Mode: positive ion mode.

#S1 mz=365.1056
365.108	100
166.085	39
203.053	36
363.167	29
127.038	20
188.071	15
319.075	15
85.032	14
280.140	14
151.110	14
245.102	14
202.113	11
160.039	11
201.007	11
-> Mass differences fit C6H10O5 to 203.053. No formula scored well. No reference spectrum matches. Elutes at 0.8 min.

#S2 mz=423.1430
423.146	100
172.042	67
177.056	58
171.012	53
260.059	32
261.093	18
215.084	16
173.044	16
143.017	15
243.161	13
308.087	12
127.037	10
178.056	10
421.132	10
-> No formula scored well. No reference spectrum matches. Elutes at 0.7 min.

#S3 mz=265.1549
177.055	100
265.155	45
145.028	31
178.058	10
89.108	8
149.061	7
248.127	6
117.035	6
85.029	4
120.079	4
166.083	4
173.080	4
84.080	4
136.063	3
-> [M+H]+ of C14H20N2O3; a weak lead is Feruloylputrescine, COc1cc(C=CC(=O)NCCCCN)ccc1O or something close to it. This scan alone may not settle the call. Confidence 0.69. Elutes at 0.7 min.
Annotated peaks: 265.155 = precursor; 177.055 = C10H9O3+ (loss of C4H12N2); 145.028 = C9H5O2+ (loss of C5H16N2O); 89.108 = C4H13N2+ (loss of C10H8O3); 85.029 = C4H5O2+ (loss of C10H16N2O)
Candidates for C14H20N2O3 [M+H]+, with the chance of each: Feruloylputrescine, COc1cc(C=CC(=O)NCCCCN)ccc1O, p=46%; COc1ccc(C=CC(=O)NCCCCN)cc1O, p=15%; not listed, p=39%

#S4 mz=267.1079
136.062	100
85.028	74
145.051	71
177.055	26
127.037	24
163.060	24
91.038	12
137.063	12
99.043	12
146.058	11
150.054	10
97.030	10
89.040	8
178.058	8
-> Tentative composition C10H19O8+. Another ion of the same compound would help confirm this. Much of the strong signal is not assigned to this ion. Elutes at 0.6 min.

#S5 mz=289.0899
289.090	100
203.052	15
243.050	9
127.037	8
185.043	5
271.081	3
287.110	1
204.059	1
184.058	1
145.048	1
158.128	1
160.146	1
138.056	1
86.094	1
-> Ion C10H18NaO8+, likely [M+Na]+ of C10H18O8; structure open. Confidence 0.81. Elutes at 0.6 min.
Annotated peaks: 289.090 = precursor; 203.052 = C6H12NaO6+ (loss of C4H6O2); 185.043 = C6H10NaO5+ (loss of C4H8O3); 145.048 = C4H10NaO4+ (loss of C6H8O4); 127.037 = C4H8NaO3+ (loss of C6H10O5)

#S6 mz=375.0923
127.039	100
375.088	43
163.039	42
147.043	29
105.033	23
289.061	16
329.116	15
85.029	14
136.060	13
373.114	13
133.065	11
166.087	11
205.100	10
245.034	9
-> Tentative composition C15H19O11+. This scan alone may not settle the call. Confidence 0.81. Elutes at 0.8 min.
Annotated peaks: 163.039 = C9H7O3+; 133.065 = C9H9O+; 127.039 = C6H7O3+; 105.033 = C7H5O+; 85.029 = C4H5O2+

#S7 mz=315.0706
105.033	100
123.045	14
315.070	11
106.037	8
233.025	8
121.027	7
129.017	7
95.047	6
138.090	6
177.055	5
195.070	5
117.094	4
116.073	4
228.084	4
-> Tentative composition C13H15O9+. Another ion of the same compound would help confirm this. Confidence 0.71. Elutes at 0.7 min.
Annotated peaks: 315.070 = precursor; 177.055 = C10H9O3+ (loss of C3H6O6); 123.045 = C7H7O2+ (loss of C6H8O7); 105.033 = C7H5O+

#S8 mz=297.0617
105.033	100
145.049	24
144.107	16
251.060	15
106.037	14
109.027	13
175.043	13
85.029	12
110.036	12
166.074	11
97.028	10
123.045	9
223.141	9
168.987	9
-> Tentative composition C13H13O8+. This scan alone may not settle the call. Confidence 0.79. Elutes at 0.6 min.
Annotated peaks: 145.049 = C6H9O4+ (loss of C7H4O4); 110.036 = C6H6O2+•; 105.033 = C7H5O+ (loss of C6H8O7); 97.028 = C5H5O2+; 85.029 = C4H5O2+

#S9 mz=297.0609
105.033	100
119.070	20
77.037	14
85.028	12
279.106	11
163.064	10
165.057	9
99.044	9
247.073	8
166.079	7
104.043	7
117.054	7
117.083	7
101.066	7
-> Tentative composition C13H13O8+. Confidence 0.59. Elutes at 0.6 min.
Annotated peaks: 117.054 = C5H9O3+ (loss of C8H4O5); 105.033 = C7H5O+ (loss of C6H8O7); 99.044 = C5H7O2+ (loss of C8H6O6); 85.028 = C4H5O2+

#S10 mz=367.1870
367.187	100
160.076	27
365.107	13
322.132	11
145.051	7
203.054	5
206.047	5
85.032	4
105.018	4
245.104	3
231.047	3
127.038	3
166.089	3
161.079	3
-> Tentative composition C18H27N2O6+. Elutes at 0.7 min.

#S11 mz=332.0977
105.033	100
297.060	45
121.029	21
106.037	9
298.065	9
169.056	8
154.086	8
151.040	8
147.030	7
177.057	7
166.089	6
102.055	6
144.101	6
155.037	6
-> Tentative composition C13H18NO9+. Confidence 0.57. Elutes at 0.8 min.
Annotated peaks: 297.060 = C13H13O8+ (loss of H2O + NH3); 154.086 = C8H12NO2+ (loss of C5H6O7); 151.040 = C8H7O3+ (loss of C5H11NO6); 147.030 = C5H7O5+ (loss of C8H11NO4); 144.101 = C7H14NO2+ (loss of C6H4O7); 121.029 = C7H5O2+; 105.033 = C7H5O+; 102.055 = C4H8NO2+

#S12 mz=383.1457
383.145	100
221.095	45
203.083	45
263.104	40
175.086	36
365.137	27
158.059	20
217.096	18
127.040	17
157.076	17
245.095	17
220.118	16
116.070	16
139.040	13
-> Ion formula C17H23N2O8+; adduct and structure open. This scan alone may not settle the call. Elutes at 0.6 min.

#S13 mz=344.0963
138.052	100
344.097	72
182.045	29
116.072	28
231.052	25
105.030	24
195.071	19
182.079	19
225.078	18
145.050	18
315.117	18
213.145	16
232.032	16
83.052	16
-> By mass alone: 145.050 C6H9O4+. No formula scored well. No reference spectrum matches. Elutes at 0.7 min.

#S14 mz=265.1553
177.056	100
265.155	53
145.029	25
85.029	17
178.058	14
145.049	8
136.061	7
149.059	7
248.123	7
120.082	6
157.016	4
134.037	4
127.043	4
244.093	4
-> [M+H]+ of C14H20N2O3; a weak lead is Feruloylputrescine, COc1cc(C=CC(=O)NCCCCN)ccc1O or something close to it. Class: Cinnamic acids and derivatives. Confidence 0.58. Elutes at 0.6 min.
Annotated peaks: 265.155 = precursor; 177.056 = C10H9O3+ (loss of C4H12N2); 149.059 = C9H9O2+ (loss of C5H12N2O); 145.029 = C9H5O2+ (loss of C5H16N2O); 85.029 = C4H5O2+ (loss of C10H16N2O)
Candidates for C14H20N2O3 [M+H]+, with the chance of each: Feruloylputrescine, COc1cc(C=CC(=O)NCCCCN)ccc1O, p=32%; COc1ccc(C=CC(=O)NCCCCN)cc1O, p=8%; not listed, p=60%

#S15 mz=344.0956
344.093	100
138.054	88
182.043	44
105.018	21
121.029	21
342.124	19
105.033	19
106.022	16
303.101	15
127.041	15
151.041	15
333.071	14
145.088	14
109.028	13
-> Mass differences fit C6H10O5 to 182.043. By mass alone: 105.018 C3H5O4+. No formula scored well. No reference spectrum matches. Elutes at 0.8 min.

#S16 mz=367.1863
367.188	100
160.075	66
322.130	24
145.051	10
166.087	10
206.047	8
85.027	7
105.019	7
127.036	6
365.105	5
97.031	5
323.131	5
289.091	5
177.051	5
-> Tentative composition C18H27N2O6+. Confidence 0.66. Elutes at 0.6 min.
Annotated peaks: 367.188 = precursor; 322.130 = C16H20NO6+ (loss of C2H7N); 177.051 = C5H9N2O5+ (loss of C13H18O); 166.087 = C9H12NO2+; 160.075 = C10H10NO+; 105.019 = C3H5O4+
Candidates for C18H26N2O6 [M+H]+, with the chance of each: CN(C)CCc1c[nH]c2ccc(OC3OC(CO)C(O)C(O)C3O)cc12, p=16%; COc1ccc2c(c1)c(CN(C)C)cn2C1OC(CO)C(O)C(O)C1O (in silico), p=5%; not listed, p=79%

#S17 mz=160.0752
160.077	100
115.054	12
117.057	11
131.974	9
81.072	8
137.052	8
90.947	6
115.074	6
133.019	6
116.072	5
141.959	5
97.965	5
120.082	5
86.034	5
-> Tentative composition C10H10NO+. This scan alone may not settle the call. Elutes at 0.7 min.

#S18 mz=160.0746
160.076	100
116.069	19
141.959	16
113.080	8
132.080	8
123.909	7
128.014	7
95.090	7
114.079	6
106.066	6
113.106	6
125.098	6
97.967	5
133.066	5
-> Mass differences fit CO to 132.080. By mass alone: 106.066 C7H8N+. No formula scored well. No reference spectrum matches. Elutes at 0.8 min.

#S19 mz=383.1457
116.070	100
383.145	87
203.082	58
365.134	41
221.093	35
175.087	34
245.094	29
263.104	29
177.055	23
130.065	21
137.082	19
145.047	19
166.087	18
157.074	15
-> Ion C17H23N2O8+, likely [M+H]+ of C17H22N2O8; structure open. This scan alone may not settle the call. Confidence 0.74. Elutes at 0.6 min.
Annotated peaks: 383.145 = precursor; 365.134 = C17H21N2O7+ (loss of H2O); 221.093 = C11H13N2O3+ (loss of C6H10O5); 203.082 = C11H11N2O2+ (loss of C6H12O6); 177.055 = C10H9O3+; 175.087 = C10H11N2O+; 166.087 = C9H12NO2+; 130.065 = C9H8N+; 116.070 = C5H10NO2+

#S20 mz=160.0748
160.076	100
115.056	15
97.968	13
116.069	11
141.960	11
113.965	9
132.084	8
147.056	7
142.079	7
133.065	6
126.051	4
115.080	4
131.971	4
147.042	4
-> No formula scored well. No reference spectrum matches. Elutes at 0.8 min.

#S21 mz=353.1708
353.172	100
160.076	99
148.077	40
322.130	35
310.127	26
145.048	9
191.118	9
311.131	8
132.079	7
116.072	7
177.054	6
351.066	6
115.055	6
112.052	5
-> [M+H]+ of C17H24N2O6; a weak lead is CNCCc1c[nH]c2ccc(OC3OC(CO)C(O)C(O)C3O)cc12 or something close to it. Confidence 0.61. Elutes at 0.6 min.
Annotated peaks: 353.172 = precursor; 322.130 = C16H20NO6+ (loss of CH5N); 191.118 = C11H15N2O+ (loss of C6H10O5); 177.054 = C10H9O3+ (loss of C7H16N2O3); 160.076 = C10H10NO+ (loss of C7H15NO5); 148.077 = C9H10NO+; 115.055 = C9H7+
Candidates for C17H24N2O6 [M+H]+, with the chance of each: CNCCc1c[nH]c2ccc(OC3OC(CO)C(O)C(O)C3O)cc12, p=61%; CNCCc1c[nH]c2cc(OC3OC(CO)C(O)C(O)C3O)ccc12 (in silico), p=3%; not listed, p=36%

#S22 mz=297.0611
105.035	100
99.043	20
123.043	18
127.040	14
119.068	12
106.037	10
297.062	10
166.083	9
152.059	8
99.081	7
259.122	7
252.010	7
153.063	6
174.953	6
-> Tentative composition C13H13O8+. This scan alone may not settle the call. Confidence 0.81. Elutes at 0.7 min.
Annotated peaks: 297.062 = precursor; 123.043 = C7H7O2+ (loss of C6H6O6); 105.035 = C7H5O+ (loss of C6H8O7)

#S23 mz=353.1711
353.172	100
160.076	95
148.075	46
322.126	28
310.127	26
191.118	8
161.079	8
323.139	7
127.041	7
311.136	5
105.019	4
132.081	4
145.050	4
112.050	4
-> Tentative composition C17H25N2O6+. This scan alone may not settle the call. Confidence 0.73. Elutes at 0.6 min.
Annotated peaks: 353.172 = precursor; 191.118 = C11H15N2O+ (loss of C6H10O5); 160.076 = C10H10NO+ (loss of C7H15NO5); 148.075 = C9H10NO+; 145.050 = C6H9O4+; 132.081 = C9H10N+; 105.019 = C3H5O4+

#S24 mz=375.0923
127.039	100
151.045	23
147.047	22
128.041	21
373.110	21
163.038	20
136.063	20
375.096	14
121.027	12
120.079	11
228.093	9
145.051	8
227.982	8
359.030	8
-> Tentative composition C15H19O11+. This scan alone may not settle the call. Confidence 0.81. Elutes at 0.7 min.
Annotated peaks: 375.096 = precursor; 163.038 = C9H7O3+; 127.039 = C6H7O3+

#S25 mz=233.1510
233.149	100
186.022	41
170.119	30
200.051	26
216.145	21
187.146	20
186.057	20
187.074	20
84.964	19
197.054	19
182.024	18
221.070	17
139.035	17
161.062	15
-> Mass differences fit CH2O2 to 187.146. No formula scored well. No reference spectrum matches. Elutes at 0.8 min.

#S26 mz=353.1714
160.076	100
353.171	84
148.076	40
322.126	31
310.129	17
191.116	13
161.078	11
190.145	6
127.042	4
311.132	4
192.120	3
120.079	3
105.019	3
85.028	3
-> [M+H]+ of C17H24N2O6; a weak lead is CNCCc1c[nH]c2ccc(OC3OC(CO)C(O)C(O)C3O)cc12 or something close to it. Class: Organooxygen compounds. Confidence 0.61. Elutes at 0.6 min.
Annotated peaks: 353.171 = precursor; 310.129 = C15H20NO6+ (loss of C2H5N); 190.145 = C9H20NO3+ (loss of C8H5NO3); 160.076 = C10H10NO+ (loss of C7H15NO5); 148.076 = C9H10NO+
Candidates for C17H24N2O6 [M+H]+, with the chance of each: CNCCc1c[nH]c2ccc(OC3OC(CO)C(O)C(O)C3O)cc12, p=61%; CNCCc1c[nH]c2cc(OC3OC(CO)C(O)C(O)C3O)ccc12 (in silico), p=3%; not listed, p=36%

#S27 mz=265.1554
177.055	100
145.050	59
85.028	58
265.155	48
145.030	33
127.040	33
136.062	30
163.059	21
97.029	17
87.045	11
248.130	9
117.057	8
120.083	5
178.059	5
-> By mass alone: 97.029 C5H5O2+, 85.028 C4H5O2+. No formula scored well. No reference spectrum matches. Elutes at 0.6 min.

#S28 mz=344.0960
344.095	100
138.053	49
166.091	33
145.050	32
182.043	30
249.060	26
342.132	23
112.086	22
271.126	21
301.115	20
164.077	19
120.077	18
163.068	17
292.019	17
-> Mass differences fit C6H10O5 to 182.043. No formula scored well. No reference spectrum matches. Elutes at 0.8 min.

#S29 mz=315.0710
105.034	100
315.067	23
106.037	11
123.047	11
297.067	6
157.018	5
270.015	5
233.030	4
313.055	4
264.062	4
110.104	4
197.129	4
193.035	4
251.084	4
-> Tentative composition C13H15O9+. Another ion of the same compound would help confirm this. Confidence 0.74. Elutes at 0.7 min.
Annotated peaks: 233.030 = C8H9O8+ (loss of C5H6O); 105.034 = C7H5O+

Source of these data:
Species: Citrus sinensis
Instrument: maXis 4G
Preparation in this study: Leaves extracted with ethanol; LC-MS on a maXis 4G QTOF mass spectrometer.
Extract: ethanol
Material: leaf
Method: maXis 4G LC-MS
Project: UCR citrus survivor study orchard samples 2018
